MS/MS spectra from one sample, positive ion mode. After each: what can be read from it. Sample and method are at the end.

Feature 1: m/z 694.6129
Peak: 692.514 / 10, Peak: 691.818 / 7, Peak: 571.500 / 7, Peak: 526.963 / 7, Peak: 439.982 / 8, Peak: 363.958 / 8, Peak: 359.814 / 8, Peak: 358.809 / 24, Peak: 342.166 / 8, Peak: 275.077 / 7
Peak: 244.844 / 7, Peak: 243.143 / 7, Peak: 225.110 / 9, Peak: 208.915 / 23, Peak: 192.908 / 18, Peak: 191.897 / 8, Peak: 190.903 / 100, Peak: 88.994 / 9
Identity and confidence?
Likely inorganic or metal-containing ion. Elutes at 9.3 min.

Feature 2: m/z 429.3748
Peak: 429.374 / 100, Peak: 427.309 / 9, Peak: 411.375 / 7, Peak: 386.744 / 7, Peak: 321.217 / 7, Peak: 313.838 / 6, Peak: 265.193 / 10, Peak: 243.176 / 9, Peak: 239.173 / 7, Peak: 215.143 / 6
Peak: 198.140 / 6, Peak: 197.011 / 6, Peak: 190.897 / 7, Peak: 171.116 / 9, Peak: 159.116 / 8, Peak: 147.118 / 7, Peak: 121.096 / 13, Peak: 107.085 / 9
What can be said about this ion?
Best ion formula, uncertain: C29H49O2+. A better scan would help confirm this. Elutes at 8.4 min.

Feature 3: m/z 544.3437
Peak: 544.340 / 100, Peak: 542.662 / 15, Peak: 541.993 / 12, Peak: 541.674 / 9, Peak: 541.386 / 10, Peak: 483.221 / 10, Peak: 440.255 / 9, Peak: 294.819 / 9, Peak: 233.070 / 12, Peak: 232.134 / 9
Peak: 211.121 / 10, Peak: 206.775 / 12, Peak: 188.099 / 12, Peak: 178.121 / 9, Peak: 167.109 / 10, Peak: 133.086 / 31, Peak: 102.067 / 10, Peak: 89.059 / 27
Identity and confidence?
Small ions: 133.086 C6H13O3+, 89.059 C4H9O2+. Elutes at 7.3 min.

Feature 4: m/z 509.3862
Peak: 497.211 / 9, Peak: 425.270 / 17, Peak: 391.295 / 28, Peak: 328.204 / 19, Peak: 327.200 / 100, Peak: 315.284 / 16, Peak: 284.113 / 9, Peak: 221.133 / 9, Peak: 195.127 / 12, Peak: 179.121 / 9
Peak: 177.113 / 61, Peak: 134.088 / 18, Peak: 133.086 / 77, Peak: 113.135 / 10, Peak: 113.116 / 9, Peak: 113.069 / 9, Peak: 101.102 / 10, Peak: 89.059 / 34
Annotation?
Small ions: 133.086 C6H13O3+, 89.059 C4H9O2+. Elutes at 6.7 min.
